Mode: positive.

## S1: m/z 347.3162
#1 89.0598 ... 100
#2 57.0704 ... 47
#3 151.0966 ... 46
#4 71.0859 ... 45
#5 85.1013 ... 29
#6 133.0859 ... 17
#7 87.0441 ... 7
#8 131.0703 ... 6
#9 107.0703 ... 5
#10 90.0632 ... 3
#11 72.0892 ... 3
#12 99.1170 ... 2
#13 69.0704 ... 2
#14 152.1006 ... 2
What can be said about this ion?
Likely 2-[2-(2-tetradecoxyethoxy)ethoxy]ethanol, CCCCCCCCCCCCCCOCCOCCOCCO or a close isomer (C20H42O4, [M+H]+). Class: Organooxygen compounds. tR 5.0 min.
Fragment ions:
151.0966 C6H15O4+
131.0703 C6H11O3+
107.0703 C4H11O3+
87.0441 C4H7O2+
85.1013 C6H13+
71.0859 C5H11+
57.0704 C4H9+
Ranked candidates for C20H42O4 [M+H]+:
2-[2-(2-tetradecoxyethoxy)ethoxy]ethanol, CCCCCCCCCCCCCCOCCOCCOCCO, p=71%
other, p=29%

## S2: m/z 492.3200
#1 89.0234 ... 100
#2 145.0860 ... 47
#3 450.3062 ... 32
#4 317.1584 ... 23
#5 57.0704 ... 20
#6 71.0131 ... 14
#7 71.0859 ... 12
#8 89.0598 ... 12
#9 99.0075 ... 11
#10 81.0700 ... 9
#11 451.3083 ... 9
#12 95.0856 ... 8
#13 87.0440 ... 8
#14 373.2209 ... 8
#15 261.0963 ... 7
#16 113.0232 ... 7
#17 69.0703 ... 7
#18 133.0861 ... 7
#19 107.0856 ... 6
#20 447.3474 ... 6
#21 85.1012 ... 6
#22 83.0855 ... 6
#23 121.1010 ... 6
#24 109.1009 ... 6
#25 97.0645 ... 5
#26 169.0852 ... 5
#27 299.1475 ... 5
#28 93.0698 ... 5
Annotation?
Tentative composition C24H46NO9+. A better scan would help confirm this. tR 5.1 min.
Fragment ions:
450.3062 C22H44NO8+ (loss of C2H2O)
373.2209 C19H33O7+
317.1584 C15H25O7+
261.0963 C11H17O7+
169.0852 C9H13O3+
145.0860 C7H13O3+
133.0861 C6H13O3+
121.1010 C9H13+
113.0232 C5H5O3+
109.1009 C8H13+
107.0856 C8H11+
99.0075 C4H3O3+
97.0645 C6H9O+
95.0856 C7H11+
93.0698 C7H9+
89.0598 C4H9O2+
89.0234 C3H5O3+
87.0440 C4H7O2+
85.1012 C6H13+
83.0855 C6H11+
81.0700 C6H9+
71.0859 C5H11+
71.0131 C3H3O2+
69.0703 C5H9+
57.0704 C4H9+

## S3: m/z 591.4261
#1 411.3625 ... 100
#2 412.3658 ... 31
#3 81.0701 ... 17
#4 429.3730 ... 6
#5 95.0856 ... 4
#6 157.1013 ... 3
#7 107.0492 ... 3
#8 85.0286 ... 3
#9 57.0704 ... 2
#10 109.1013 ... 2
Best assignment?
Tentatively CCC(CCC(C)C1CCC2C3C(=O)C=C4CC(OC5OC(CO)C(O)C(O)C5O)CCC4(C)C3CCC12C)C(C)C or a related isomer (C35H58O7, [M+H]+). Class: Steroids and steroid derivatives. tR 5.1 min.
Fragment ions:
429.3730 C29H49O2+
411.3625 C29H47O+
81.0701 C6H9+
Ranked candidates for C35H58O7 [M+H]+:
CCC(CCC(C)C1CCC2C3C(=O)C=C4CC(OC5OC(CO)C(O)C(O)C5O)CCC4(C)C3CCC12C)C(C)C, p=67%
other, p=33%

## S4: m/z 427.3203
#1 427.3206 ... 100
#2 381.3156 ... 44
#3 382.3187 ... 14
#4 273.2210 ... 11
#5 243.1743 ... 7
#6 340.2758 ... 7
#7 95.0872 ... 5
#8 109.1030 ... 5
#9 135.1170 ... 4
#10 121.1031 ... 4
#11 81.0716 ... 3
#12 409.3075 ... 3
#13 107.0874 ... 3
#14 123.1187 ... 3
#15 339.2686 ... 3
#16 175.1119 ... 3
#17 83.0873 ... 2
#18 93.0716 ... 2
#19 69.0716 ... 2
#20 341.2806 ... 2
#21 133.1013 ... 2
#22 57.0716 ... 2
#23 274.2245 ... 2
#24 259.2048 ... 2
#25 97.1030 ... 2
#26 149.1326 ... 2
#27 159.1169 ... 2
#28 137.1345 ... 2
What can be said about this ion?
The ion is C28H43O3+. A better scan would help confirm this. tR 5.1 min.
Fragment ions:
427.3206 precursor
381.3156 C27H41O+ (loss of CH2O2)
340.2758 C24H36O+•
339.2686 C24H35O+ (loss of C4H8O2)
273.2210 C19H29O+
259.2048 C18H27O+
243.1743 C17H23O+
175.1119 C12H15O+
135.1170 C10H15+
133.1013 C10H13+

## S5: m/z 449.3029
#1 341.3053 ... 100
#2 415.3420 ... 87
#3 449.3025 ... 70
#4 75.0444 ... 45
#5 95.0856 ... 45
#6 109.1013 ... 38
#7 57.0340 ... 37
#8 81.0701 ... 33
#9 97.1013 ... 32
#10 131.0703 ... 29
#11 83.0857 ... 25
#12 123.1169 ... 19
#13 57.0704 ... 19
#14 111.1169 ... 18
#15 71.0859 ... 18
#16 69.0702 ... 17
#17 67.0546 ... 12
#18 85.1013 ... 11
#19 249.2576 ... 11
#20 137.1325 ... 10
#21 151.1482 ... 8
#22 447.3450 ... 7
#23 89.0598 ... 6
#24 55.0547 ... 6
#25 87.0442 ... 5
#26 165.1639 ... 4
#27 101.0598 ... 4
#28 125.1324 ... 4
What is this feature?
Likely formula C28H42O3 ([M+Na]+, ion C28H42NaO3+). tR 5.1 min.
Fragment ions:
449.3025 precursor
249.2576 C18H33+
165.1639 C12H21+
151.1482 C11H19+
137.1325 C10H17+
131.0703 C6H11O3+
123.1169 C9H15+
111.1169 C8H15+
109.1013 C8H13+
101.0598 C5H9O2+
97.1013 C7H13+
95.0856 C7H11+
87.0442 C4H7O2+
85.1013 C6H13+
83.0857 C6H11+
81.0701 C6H9+
75.0444 C3H7O2+
71.0859 C5H11+
69.0702 C5H9+
67.0546 C5H7+
57.0704 C4H9+
57.0340 C3H5O+
55.0547 C4H7+

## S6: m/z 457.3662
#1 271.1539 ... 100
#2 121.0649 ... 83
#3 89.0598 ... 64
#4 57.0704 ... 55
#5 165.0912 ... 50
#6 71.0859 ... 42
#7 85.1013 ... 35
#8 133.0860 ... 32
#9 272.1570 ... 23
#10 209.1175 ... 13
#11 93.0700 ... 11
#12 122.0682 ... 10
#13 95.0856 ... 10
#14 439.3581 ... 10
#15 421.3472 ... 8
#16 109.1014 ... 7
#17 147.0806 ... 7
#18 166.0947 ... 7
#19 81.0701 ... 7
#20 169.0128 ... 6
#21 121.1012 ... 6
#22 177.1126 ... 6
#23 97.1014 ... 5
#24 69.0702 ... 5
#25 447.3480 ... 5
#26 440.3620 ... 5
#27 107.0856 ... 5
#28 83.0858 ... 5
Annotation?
Tentative composition C30H49O3+. A better scan would help confirm this. tR 5.1 min.
Fragment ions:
439.3581 C30H47O2+ (loss of H2O)
421.3472 C30H45O+ (loss of 2 H2O)
209.1175 C12H17O3+
165.0912 C10H13O2+
147.0806 C10H11O+
121.1012 C9H13+
121.0649 C8H9O+
109.1014 C8H13+
107.0856 C8H11+
97.1014 C7H13+
95.0856 C7H11+
93.0700 C7H9+
85.1013 C6H13+
83.0858 C6H11+
81.0701 C6H9+
71.0859 C5H11+
69.0702 C5H9+
57.0704 C4H9+

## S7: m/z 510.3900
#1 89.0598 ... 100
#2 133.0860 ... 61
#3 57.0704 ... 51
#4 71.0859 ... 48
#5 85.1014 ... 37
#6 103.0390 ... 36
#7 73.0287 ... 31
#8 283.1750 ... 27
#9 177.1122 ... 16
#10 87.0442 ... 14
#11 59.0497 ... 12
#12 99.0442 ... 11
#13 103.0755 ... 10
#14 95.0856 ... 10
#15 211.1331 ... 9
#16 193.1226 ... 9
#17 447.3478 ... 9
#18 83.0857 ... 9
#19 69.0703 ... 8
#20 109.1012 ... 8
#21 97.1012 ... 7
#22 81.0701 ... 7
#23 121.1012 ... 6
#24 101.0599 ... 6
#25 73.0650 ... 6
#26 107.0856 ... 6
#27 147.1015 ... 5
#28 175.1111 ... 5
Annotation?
Ranked ion formulas (unconfirmed): C26H57NO6P+ 0.16. By mass alone: 121.1012 C9H13+, 109.1012 C8H13+, 107.0856 C8H11+, 103.0390 C4H7O3+, 97.1012 C7H13+, 95.0856 C7H11+, 89.0598 C4H9O2+, 87.0442 C4H7O2+, 85.1014 C6H13+, 83.0857 C6H11+, 81.0701 C6H9+, 73.0287 C3H5O2+, 71.0859 C5H11+, 69.0703 C5H9+, 59.0497 C3H7O+, 57.0704 C4H9+. Commonly read as 89.0598 (polyethylene glycol unit), though other structures fit. tR 5.1 min.

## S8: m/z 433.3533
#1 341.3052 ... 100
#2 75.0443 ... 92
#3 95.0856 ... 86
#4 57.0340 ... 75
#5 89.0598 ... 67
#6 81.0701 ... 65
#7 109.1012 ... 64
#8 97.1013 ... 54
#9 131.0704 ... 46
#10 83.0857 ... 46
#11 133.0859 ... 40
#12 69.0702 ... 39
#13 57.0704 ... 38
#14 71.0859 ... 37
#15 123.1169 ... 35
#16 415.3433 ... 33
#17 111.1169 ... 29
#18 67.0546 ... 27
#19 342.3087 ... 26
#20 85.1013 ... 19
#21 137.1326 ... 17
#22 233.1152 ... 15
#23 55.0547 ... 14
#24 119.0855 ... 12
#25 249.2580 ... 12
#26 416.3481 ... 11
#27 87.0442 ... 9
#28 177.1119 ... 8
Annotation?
Tentatively 3-(2,3-Dihydroxypropoxy)-2-hydroxypropyl stearate, CCCCCCCCCCCCCCCCCC(=O)OCC(O)COCC(O)CO or a related isomer (C24H48O6, [M+H]+). Class: Glycerolipids. tR 5.1 min.
Fragment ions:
415.3433 C24H47O5+ (loss of H2O)
341.3052 C21H41O3+ (loss of C3H8O3)
137.1326 C10H17+
131.0704 C6H11O3+
123.1169 C9H15+
119.0855 C9H11+
111.1169 C8H15+
109.1012 C8H13+
97.1013 C7H13+
95.0856 C7H11+
87.0442 C4H7O2+
85.1013 C6H13+
83.0857 C6H11+
81.0701 C6H9+
75.0443 C3H7O2+
71.0859 C5H11+
69.0702 C5H9+
67.0546 C5H7+
57.0704 C4H9+
57.0340 C3H5O+
55.0547 C4H7+
Ranked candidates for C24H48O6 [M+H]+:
3-(2,3-Dihydroxypropoxy)-2-hydroxypropyl stearate, CCCCCCCCCCCCCCCCCC(=O)OCC(O)COCC(O)CO, p=56%
[2-(2,3-dihydroxypropoxy)-3-hydroxypropyl] octadecanoate, CCCCCCCCCCCCCCCCCC(=O)OCC(CO)OCC(O)CO, p=7%
CCCCCCCCCCCCCCCCCC(=O)OC(CO)COCC(O)CO, p=6%
CC(C)CCCCCCCCCCCCCCC(=O)OCC(O)COCC(O)CO, p=3%
other, p=28%

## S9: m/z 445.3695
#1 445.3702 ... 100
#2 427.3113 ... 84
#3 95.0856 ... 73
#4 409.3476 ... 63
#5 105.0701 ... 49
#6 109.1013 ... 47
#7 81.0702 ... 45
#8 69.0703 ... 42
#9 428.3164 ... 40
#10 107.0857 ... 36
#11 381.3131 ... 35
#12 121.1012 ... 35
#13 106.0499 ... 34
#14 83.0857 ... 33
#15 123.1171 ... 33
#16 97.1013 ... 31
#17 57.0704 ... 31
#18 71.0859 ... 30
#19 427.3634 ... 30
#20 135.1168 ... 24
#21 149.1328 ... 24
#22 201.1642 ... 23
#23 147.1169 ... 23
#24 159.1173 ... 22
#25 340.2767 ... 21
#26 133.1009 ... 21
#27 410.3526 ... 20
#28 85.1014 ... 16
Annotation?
The ion is C29H49O3+. Class: Steroids and steroid derivatives. A better scan would help confirm this. tR 5.1 min.
Fragment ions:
445.3702 precursor
409.3476 C29H45O+ (loss of 2 H2O)
340.2767 C24H36O+•
201.1642 C15H21+
159.1173 C12H15+
149.1328 C11H17+
147.1169 C11H15+
135.1168 C10H15+
133.1009 C10H13+
123.1171 C9H15+
121.1012 C9H13+
109.1013 C8H13+
107.0857 C8H11+
105.0701 C8H9+
97.1013 C7H13+
95.0856 C7H11+
85.1014 C6H13+
83.0857 C6H11+
81.0702 C6H9+
71.0859 C5H11+
69.0703 C5H9+
57.0704 C4H9+

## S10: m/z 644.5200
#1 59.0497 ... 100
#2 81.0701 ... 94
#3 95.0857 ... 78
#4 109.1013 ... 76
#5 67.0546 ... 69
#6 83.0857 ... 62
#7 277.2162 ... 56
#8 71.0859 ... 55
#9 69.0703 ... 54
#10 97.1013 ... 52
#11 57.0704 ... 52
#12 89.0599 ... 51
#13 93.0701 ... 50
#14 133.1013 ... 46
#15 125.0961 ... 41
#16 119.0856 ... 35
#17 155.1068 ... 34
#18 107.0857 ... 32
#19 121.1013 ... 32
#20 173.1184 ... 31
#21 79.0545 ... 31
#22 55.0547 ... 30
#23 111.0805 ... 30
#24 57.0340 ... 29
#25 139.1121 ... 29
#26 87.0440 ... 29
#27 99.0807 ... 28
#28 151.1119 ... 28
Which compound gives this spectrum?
By mass alone: 173.1184 C9H17O3+, 133.1013 C10H13+, 121.1013 C9H13+, 119.0856 C9H11+, 109.1013 C8H13+, 107.0857 C8H11+, 97.1013 C7H13+, 95.0857 C7H11+, 93.0701 C7H9+, 89.0599 C4H9O2+, 87.0440 C4H7O2+, 83.0857 C6H11+, 81.0701 C6H9+, 79.0545 C6H7+, 71.0859 C5H11+, 69.0703 C5H9+, 67.0546 C5H7+, 59.0497 C3H7O+, 57.0704 C4H9+, 57.0340 C3H5O+, 55.0547 C4H7+. Commonly read as 89.0599 (polyethylene glycol unit), though other structures fit. tR 5.1 min.

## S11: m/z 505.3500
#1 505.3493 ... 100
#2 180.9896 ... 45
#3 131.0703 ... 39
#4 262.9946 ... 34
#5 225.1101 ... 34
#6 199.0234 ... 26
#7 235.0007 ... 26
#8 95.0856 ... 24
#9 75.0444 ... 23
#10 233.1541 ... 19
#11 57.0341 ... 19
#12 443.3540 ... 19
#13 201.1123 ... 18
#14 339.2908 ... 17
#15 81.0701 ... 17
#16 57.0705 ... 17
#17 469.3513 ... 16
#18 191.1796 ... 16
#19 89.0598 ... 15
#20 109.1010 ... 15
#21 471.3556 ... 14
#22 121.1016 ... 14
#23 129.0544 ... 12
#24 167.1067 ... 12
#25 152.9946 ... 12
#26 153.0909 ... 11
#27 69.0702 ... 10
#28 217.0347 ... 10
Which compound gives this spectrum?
Likely formula C28H50O6 ([M+Na]+, ion C28H50NaO6+). A better scan would help confirm this. tR 5.1 min.
Fragment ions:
505.3493 precursor
339.2908 C21H39O3+
233.1541 C15H21O2+
225.1101 C10H18NaO4+
201.1123 C10H17O4+
191.1796 C14H23+
167.1067 C10H15O2+
153.0909 C9H13O2+
131.0703 C6H11O3+
129.0544 C6H9O3+
121.1016 C9H13+
109.1010 C8H13+
95.0856 C7H11+
81.0701 C6H9+
75.0444 C3H7O2+
69.0702 C5H9+
57.0705 C4H9+
57.0341 C3H5O+

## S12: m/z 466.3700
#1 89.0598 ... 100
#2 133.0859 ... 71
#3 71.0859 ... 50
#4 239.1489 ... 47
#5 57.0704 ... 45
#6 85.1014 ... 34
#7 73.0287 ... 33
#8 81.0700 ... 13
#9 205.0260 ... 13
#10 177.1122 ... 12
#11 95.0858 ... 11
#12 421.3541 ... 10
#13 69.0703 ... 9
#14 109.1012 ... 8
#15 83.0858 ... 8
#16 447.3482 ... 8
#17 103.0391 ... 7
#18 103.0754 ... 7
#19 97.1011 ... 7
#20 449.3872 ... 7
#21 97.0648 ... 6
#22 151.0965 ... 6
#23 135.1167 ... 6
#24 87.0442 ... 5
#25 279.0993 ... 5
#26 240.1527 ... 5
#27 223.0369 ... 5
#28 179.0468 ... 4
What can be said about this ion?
By mass alone: 135.1167 C10H15+, 109.1012 C8H13+, 103.0391 C4H7O3+, 97.1011 C7H13+, 95.0858 C7H11+, 89.0598 C4H9O2+, 87.0442 C4H7O2+, 85.1014 C6H13+, 83.0858 C6H11+, 81.0700 C6H9+, 73.0287 C3H5O2+, 71.0859 C5H11+, 69.0703 C5H9+, 57.0704 C4H9+. Commonly read as 89.0598 (polyethylene glycol unit), though other structures fit. tR 5.1 min.

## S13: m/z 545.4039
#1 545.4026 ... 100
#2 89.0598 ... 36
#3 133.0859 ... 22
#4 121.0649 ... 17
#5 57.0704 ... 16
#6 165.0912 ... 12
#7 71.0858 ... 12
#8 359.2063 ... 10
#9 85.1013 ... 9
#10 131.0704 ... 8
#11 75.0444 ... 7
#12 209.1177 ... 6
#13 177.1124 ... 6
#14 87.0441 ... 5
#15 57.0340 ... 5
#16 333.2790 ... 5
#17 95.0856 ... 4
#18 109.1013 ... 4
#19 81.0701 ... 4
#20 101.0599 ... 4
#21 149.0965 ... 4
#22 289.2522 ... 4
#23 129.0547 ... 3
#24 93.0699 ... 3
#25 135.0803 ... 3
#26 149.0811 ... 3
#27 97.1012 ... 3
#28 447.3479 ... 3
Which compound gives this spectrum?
Likely formula C28H58O8 ([M+Na]+, ion C28H58NaO8+). This ion alone may not settle the call. tR 5.1 min.
Fragment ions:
545.4026 precursor
359.2063 C16H32NaO7+
209.1177 C12H17O3+
165.0912 C10H13O2+
149.0965 C10H13O+
149.0811 C6H13O4+
135.0803 C9H11O+
131.0704 C6H11O3+
129.0547 C6H9O3+
121.0649 C8H9O+
109.1013 C8H13+
101.0599 C5H9O2+
97.1012 C7H13+
95.0856 C7H11+
93.0699 C7H9+
87.0441 C4H7O2+
85.1013 C6H13+
81.0701 C6H9+
75.0444 C3H7O2+
71.0858 C5H11+
57.0704 C4H9+
57.0340 C3H5O+

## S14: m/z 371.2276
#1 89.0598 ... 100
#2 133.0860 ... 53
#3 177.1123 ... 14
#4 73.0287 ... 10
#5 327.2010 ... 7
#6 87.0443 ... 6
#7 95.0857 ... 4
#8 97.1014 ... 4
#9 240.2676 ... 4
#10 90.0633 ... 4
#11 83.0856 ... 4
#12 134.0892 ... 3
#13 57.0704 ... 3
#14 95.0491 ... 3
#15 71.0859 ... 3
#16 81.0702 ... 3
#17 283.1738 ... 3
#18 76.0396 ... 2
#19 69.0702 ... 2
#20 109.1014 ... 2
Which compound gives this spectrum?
Likely Octaethylene glycol, OCCOCCOCCOCCOCCOCCOCCOCCO (C16H34O9, [M+H]+). Class: Organooxygen compounds. tR 5.1 min.
Fragment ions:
327.2010 C14H31O8+ (loss of C2H4O)
177.1123 C8H17O4+
133.0860 C6H13O3+
97.1014 C7H13+
95.0857 C7H11+
89.0598 C4H9O2+
87.0443 C4H7O2+
73.0287 C3H5O2+
Ranked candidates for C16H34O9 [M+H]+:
Octaethylene glycol, OCCOCCOCCOCCOCCOCCOCCOCCO, p=89%
other, p=11%

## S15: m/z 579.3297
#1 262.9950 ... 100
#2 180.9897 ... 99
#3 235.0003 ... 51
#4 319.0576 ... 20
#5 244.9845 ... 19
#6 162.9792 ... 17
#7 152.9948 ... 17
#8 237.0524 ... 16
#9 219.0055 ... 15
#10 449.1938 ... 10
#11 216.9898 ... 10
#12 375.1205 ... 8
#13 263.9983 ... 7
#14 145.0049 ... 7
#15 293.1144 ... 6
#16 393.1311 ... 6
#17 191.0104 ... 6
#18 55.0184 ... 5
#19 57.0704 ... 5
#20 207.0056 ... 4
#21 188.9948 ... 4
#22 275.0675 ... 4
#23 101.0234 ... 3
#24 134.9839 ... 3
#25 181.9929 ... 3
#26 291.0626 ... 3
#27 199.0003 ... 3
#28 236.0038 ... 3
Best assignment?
Tentative composition C28H52O10P+. tR 5.1 min.
Fragment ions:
449.1938 C20H34O9P+
393.1311 C16H26O9P+
293.1144 C12H22O6P+
262.9950 C8H8O8P+
244.9845 C8H6O7P+
237.0524 C8H14O6P+
235.0003 C7H8O7P+
219.0055 C7H8O6P+
216.9898 C7H6O6P+
207.0056 C6H8O6P+
191.0104 C6H8O5P+
188.9948 C6H6O5P+
180.9897 C4H6O6P+
162.9792 C4H4O5P+
152.9948 C3H6O5P+
145.0049 C5H6O3P+
57.0704 C4H9+
55.0184 C3H3O+

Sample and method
Sample origin: Homo sapiens
MS platform: Q Exactive
Material: feces
Time: day 6
Method: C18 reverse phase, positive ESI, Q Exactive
Extract: ethanol-water (9:1)
